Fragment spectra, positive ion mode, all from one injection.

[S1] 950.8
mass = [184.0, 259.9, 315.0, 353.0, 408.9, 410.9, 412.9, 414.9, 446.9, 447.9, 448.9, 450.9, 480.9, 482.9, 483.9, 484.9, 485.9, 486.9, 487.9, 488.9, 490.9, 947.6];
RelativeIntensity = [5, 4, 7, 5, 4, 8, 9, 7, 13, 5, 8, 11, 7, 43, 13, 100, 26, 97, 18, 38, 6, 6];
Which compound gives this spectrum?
Tentative composition C61H108NO6+. Eluted at 6.0 min.

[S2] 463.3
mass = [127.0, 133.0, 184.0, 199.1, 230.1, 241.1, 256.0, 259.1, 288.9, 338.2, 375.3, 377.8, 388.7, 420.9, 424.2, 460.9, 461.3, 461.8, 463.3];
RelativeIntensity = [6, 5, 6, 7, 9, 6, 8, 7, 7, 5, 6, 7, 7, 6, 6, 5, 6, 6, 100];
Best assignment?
Tentative composition C25H44NaO6+. This ion alone may not settle the call. Eluted at 6.3 min.

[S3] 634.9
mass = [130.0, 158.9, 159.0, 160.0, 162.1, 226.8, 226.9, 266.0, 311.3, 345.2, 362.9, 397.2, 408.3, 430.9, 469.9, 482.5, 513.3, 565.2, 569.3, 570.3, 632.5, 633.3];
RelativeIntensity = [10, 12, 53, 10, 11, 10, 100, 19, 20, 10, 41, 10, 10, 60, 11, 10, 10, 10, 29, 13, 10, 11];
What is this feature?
Reads as inorganic or metal-containing ion. A better scan would help confirm this. (p = 0.72). Eluted at 11.1 min.

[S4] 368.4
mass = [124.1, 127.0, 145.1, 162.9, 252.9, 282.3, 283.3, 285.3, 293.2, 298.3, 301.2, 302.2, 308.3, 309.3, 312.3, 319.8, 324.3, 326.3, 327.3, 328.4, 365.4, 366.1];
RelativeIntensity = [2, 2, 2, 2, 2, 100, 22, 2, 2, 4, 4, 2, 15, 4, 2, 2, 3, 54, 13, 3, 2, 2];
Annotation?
Tentative composition C23H46NO2+. (p = 0.78). Eluted at 11.3 min.

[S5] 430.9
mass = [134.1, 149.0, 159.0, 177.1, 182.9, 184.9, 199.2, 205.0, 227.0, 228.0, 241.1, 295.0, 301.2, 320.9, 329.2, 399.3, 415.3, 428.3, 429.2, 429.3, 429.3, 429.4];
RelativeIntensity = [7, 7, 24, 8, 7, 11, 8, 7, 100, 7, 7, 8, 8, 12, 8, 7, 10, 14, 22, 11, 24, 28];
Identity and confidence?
Reads as inorganic or metal-containing ion. A better scan would help confirm this. (p = 0.67). Eluted at 11.4 min.

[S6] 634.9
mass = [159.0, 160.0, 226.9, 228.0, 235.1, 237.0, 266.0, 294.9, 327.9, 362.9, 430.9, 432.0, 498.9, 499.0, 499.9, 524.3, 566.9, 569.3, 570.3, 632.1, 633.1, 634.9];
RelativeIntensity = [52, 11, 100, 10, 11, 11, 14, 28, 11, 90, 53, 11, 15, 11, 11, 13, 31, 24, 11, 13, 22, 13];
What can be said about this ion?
Reads as inorganic or metal-containing ion. A better scan would help confirm this. (p = 0.71). Eluted at 11.6 min.

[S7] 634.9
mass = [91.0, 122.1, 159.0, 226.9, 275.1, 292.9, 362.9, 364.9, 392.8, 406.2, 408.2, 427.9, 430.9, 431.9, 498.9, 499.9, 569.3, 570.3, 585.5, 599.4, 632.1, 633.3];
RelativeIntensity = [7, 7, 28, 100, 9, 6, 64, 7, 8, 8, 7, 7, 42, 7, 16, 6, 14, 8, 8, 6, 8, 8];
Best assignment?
Reads as inorganic or metal-containing ion. A better scan would help confirm this. (p = 0.72). Eluted at 11.7 min.

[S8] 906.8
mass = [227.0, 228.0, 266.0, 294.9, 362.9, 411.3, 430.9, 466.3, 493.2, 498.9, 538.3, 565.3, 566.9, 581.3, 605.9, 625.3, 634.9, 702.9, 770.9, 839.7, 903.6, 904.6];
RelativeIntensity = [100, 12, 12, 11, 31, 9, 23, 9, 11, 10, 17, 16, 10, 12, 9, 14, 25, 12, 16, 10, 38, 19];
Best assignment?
Tentative composition C57H112NO6+. A better scan would help confirm this. Eluted at 11.9 min.

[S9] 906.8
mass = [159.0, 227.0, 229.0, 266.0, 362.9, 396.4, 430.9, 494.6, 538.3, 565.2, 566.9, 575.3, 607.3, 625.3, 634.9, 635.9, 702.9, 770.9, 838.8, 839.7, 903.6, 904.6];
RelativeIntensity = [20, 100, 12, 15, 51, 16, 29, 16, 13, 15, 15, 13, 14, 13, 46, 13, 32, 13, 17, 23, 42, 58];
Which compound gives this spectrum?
Tentative composition C57H112NO6+. A better scan would help confirm this. Eluted at 11.9 min.

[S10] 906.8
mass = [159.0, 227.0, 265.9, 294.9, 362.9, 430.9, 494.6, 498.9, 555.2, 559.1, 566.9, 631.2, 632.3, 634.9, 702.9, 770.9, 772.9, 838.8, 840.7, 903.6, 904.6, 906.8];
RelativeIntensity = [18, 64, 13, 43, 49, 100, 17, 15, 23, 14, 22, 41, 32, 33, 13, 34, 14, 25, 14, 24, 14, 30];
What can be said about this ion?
Tentative composition C57H112NO6+. A better scan would help confirm this. Eluted at 12.5 min.

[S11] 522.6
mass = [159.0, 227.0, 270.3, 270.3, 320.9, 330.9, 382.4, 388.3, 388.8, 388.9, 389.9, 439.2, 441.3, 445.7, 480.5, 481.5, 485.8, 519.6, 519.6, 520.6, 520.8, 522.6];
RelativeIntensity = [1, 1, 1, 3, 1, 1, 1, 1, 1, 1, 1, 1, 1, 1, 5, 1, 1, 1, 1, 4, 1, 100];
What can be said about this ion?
Reads as inorganic or metal-containing ion. A better scan would help confirm this. (p = 0.60). Eluted at 12.5 min.

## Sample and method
Organism or sample type: Cyanobacteria
Instrument: maXis
Preparation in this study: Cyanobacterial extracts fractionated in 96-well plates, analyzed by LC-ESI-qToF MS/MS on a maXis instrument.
Method: LC-ESI-qToF MS/MS, maXis
Dataset: Cyanobacteria
